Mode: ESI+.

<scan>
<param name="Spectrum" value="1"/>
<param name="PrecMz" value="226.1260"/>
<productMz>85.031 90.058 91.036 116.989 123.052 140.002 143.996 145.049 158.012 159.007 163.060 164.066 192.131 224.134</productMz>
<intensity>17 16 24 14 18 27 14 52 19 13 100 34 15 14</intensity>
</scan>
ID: Tentative composition C8H20NO6+. A better scan would help confirm this. RT = 31 s

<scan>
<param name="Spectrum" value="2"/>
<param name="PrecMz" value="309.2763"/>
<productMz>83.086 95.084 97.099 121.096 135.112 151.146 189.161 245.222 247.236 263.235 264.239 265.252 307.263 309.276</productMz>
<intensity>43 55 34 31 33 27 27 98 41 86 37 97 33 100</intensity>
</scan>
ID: Precursor loses C2H6O to 263.235. Ion formula C20H37O2+; adduct and structure open. RT = 32 s

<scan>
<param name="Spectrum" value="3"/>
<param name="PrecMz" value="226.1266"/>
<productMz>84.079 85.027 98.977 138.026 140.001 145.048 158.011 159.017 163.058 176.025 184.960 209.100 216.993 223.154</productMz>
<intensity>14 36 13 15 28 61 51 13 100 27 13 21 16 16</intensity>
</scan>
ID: Precursor loses NH3 to 209.100. Ion formula C8H20NO6+; adduct and structure open. A better scan would help confirm this. Much of the strong signal is not assigned to this ion. RT = 32 s

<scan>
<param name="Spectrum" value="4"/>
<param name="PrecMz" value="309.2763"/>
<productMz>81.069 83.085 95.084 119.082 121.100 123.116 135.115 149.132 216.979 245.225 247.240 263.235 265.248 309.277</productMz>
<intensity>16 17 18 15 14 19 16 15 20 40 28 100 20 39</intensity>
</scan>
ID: Precursor loses C2H6O to 263.235. Tentatively the lipid FA 18:2 ethyl ester (C20H36O2, [M+H]+). Confidence 0.54. RT = 34 s

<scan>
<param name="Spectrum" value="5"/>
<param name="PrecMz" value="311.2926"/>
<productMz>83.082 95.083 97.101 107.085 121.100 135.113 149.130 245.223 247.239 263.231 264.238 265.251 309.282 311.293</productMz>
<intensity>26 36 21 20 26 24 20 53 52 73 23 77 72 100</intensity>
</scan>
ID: Precursor loses C2H6O to 265.251. Ion formula C20H39O2+; adduct and structure open. A better scan would help confirm this. RT = 37 s

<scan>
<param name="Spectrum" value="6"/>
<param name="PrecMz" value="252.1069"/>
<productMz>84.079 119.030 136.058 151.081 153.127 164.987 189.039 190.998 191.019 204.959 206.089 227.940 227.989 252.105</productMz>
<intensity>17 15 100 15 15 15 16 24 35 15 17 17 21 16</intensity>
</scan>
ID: Ion formula C10H14N5O3+; adduct and structure open. A better scan would help confirm this. Much of the strong signal is not assigned to this ion. RT = 39 s

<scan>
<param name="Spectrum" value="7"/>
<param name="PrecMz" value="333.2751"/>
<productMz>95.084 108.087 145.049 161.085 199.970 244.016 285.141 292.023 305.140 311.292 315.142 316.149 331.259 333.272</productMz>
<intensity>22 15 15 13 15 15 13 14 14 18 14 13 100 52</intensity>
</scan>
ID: Tentative formulas, best first: C17H37N2O4+ (40% of fragment height). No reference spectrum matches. RT = 40 s

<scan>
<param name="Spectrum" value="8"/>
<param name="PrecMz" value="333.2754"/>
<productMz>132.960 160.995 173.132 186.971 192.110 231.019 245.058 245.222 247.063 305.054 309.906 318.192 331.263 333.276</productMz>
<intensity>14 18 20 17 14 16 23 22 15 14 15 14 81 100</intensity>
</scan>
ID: Tentative composition C22H37O2+. A better scan would help confirm this. Much of the strong signal is not assigned to this ion. RT = 41 s

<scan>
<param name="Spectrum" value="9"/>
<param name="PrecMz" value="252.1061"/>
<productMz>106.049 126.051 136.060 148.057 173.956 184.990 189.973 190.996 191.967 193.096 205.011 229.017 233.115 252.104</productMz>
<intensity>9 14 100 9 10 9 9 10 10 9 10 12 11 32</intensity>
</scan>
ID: C10H14N5O3+; most likely C10H13N5O3 as [M+H]+. No structure assigned. A better scan would help confirm this. Confidence 0.80. RT = 42 s.
Chance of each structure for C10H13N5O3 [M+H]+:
cordycepin, Nc1ncnc2c1ncn2C1OC(CO)CC1O 0.21
5'-deoxyadenosine, CC1OC(n2cnc3c(N)ncnc32)C(O)C1O 0.04
Oxetanocin A, Nc1ncnc2c1ncn2C1OC(CO)C1CO 0.03
something else 0.72

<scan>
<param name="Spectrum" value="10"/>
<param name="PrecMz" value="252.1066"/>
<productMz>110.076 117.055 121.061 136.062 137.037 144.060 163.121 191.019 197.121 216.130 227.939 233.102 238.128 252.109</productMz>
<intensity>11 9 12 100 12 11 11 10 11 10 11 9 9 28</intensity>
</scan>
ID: C10H14N5O3+; most likely C10H13N5O3 as [M+H]+. No structure assigned. A better scan would help confirm this. Confidence 0.76. RT = 42 s.
Chance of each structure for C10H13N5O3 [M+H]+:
cordycepin, Nc1ncnc2c1ncn2C1OC(CO)CC1O 0.15
5'-deoxyadenosine, CC1OC(n2cnc3c(N)ncnc32)C(O)C1O 0.03
Oxetanocin A, Nc1ncnc2c1ncn2C1OC(CO)C1CO 0.03
something else 0.79

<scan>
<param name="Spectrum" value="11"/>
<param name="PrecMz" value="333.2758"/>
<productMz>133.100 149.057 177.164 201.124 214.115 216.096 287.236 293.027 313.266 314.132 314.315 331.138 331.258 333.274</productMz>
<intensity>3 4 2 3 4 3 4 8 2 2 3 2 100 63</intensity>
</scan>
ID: Ion formula C20H38NaO2+; adduct and structure open. Another ion of the same compound would help confirm this. RT = 44 s

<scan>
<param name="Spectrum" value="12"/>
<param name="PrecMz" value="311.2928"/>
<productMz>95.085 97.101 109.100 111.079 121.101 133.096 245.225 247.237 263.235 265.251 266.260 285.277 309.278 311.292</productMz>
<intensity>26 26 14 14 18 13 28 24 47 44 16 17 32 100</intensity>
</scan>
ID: Precursor loses C2H6O to 265.251. Probably FA 18:1 ethyl ester, C20H38O2, as [M+H]+. Confidence 0.88. RT = 46 s

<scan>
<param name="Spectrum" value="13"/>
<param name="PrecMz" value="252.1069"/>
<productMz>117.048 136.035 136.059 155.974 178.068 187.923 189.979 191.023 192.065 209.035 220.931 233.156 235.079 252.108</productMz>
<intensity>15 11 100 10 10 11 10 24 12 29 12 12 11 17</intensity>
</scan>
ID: Precursor loses NH3 to 235.079. Ion formula C10H14N5O3+; adduct and structure open. A better scan would help confirm this. RT = 47 s

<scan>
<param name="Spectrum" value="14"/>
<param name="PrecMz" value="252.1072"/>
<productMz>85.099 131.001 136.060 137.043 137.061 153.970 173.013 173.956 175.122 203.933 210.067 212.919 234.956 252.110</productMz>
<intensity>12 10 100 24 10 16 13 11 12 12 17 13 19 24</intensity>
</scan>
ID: Ion formula C10H14N5O3+; adduct and structure open. A better scan would help confirm this. Much of the strong signal is not assigned to this ion. RT = 48 s

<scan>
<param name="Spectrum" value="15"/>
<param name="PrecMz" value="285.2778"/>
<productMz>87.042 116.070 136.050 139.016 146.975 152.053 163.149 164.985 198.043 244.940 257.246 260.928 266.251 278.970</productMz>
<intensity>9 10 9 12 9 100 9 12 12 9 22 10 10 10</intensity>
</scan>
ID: Precursor loses C2H4 to 257.246. Tentative composition C18H37O2+. A better scan would help confirm this. Much of the strong signal is not assigned to this ion. RT = 49 s

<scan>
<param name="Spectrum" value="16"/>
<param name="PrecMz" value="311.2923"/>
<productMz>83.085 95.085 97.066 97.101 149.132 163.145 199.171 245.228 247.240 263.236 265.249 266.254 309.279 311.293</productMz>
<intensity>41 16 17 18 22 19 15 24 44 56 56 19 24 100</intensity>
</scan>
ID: Precursor loses C2H6O to 265.249. Ion formula C20H39O2+; adduct and structure open. Confidence 1.00. RT = 49 s

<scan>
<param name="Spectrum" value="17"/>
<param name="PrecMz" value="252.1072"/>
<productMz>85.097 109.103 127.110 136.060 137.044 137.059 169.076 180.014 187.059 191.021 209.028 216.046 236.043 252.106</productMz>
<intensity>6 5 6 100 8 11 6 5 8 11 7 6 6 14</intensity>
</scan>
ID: Tentatively cordycepin, Nc1ncnc2c1ncn2C1OC(CO)CC1O or a related isomer (C10H13N5O3, [M+H]+). A better scan would help confirm this. Confidence 0.58. RT = 50 s.
Chance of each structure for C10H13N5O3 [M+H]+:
cordycepin, Nc1ncnc2c1ncn2C1OC(CO)CC1O 0.31
5'-deoxyadenosine, CC1OC(n2cnc3c(N)ncnc32)C(O)C1O 0.05
Oxetanocin A, Nc1ncnc2c1ncn2C1OC(CO)C1CO 0.04
something else 0.60

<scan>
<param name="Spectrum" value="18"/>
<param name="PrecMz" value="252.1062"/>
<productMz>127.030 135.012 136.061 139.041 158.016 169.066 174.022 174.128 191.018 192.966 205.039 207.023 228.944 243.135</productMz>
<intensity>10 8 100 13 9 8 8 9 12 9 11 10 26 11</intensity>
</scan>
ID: C10H14N5O3+; most likely C10H13N5O3 as [M+H]+. No structure assigned. A better scan would help confirm this. Confidence 0.84. RT = 52 s.
Chance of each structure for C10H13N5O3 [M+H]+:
cordycepin, Nc1ncnc2c1ncn2C1OC(CO)CC1O 0.23
something else 0.77

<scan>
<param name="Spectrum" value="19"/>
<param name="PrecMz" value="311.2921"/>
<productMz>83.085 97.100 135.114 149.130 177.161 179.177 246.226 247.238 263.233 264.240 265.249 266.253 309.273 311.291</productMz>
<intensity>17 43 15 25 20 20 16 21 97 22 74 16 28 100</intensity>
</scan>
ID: Precursor loses C2H6O to 265.249. Ion formula C20H39O2+; adduct and structure open. A better scan would help confirm this. Much of the strong signal is not assigned to this ion. RT = 54 s

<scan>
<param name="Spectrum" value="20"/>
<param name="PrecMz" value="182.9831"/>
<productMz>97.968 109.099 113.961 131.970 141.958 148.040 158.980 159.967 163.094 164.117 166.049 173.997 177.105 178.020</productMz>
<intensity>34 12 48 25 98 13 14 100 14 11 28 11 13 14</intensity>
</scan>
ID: Reads as inorganic or metal-containing ion. Confidence 0.80. RT = 54 s

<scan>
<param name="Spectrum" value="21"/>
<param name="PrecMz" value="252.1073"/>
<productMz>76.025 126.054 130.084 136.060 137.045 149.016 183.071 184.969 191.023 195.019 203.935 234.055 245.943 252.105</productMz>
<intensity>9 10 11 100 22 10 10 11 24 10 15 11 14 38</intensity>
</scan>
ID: C10H14N5O3+; most likely C10H13N5O3 as [M+H]+. No structure assigned. A better scan would help confirm this. Confidence 0.83. RT = 54 s.
Chance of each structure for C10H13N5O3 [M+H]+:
cordycepin, Nc1ncnc2c1ncn2C1OC(CO)CC1O 0.09
Oxetanocin A, Nc1ncnc2c1ncn2C1OC(CO)C1CO 0.03
something else 0.88

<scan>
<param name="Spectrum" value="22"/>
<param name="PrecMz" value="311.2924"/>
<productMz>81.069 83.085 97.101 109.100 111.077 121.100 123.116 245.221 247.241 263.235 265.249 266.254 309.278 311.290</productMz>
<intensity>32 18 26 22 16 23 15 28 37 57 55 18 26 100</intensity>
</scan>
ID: Precursor loses C2H6O to 265.249. Low-mass fragments fit 97.101 C7H13+, 83.085 C6H11+. Formula: undetermined. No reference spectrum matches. RT = 55 s

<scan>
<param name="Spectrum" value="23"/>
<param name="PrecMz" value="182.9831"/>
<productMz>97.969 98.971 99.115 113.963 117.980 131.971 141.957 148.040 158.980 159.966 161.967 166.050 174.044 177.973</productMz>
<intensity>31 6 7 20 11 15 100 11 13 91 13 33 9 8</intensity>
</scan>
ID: Reads as inorganic or metal-containing ion. Confidence 0.80. RT = 55 s

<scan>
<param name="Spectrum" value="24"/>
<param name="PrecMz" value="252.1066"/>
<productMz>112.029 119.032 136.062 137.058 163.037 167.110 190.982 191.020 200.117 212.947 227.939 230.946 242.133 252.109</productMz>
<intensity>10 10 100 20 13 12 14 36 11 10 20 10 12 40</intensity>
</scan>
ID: C10H14N5O3+; most likely C10H13N5O3 as [M+H]+. No structure assigned. A better scan would help confirm this. Confidence 0.81. RT = 56 s.
Chance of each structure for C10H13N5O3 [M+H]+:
cordycepin, Nc1ncnc2c1ncn2C1OC(CO)CC1O 0.17
5'-deoxyadenosine, CC1OC(n2cnc3c(N)ncnc32)C(O)C1O 0.05
something else 0.78

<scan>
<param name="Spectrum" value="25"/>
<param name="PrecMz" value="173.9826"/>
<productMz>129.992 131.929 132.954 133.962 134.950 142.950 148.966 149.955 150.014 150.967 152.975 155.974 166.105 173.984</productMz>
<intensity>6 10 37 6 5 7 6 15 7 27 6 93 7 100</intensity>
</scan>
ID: Reads as inorganic or metal-containing ion. Confidence 0.80. RT = 57 s

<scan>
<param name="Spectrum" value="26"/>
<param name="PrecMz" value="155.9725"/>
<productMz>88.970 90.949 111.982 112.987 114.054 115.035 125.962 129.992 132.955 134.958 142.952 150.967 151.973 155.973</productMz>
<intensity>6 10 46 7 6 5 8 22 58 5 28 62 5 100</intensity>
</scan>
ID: Reads as inorganic or metal-containing ion. Confidence 0.80. RT = 57 s

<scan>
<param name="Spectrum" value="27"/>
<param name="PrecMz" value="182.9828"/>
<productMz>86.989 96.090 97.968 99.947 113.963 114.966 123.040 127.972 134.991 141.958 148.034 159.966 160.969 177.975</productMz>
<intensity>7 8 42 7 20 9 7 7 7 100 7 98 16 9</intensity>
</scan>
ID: Reads as inorganic or metal-containing ion. Confidence 0.80. RT = 57 s

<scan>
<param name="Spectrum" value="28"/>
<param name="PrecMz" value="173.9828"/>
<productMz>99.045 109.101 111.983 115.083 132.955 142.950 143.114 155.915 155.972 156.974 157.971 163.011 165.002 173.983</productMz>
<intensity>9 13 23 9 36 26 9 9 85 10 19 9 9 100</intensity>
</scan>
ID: Precursor loses H2O to 155.972. Tentative composition C3H3ClFN3NaO+. A better scan would help confirm this. RT = 58 s

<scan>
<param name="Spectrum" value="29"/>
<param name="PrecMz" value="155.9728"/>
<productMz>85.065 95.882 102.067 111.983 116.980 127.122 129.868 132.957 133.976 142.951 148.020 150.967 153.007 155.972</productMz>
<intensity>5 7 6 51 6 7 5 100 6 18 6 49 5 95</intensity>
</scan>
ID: Reads as inorganic or metal-containing ion. Confidence 0.80. RT = 58 s

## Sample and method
Organism or sample type: Mus musculus
Acquired on: maXis
Run details: time: 11 months; treatment: normal chow diet; health: NASH,lean, adenomas; strain: C57Bl/6; extract: ethanol-water (9:1); material: feces; method: reverse phase C18, ESI positive, maXis Impact HD; genotype: wild type; antibiotics: none
Study: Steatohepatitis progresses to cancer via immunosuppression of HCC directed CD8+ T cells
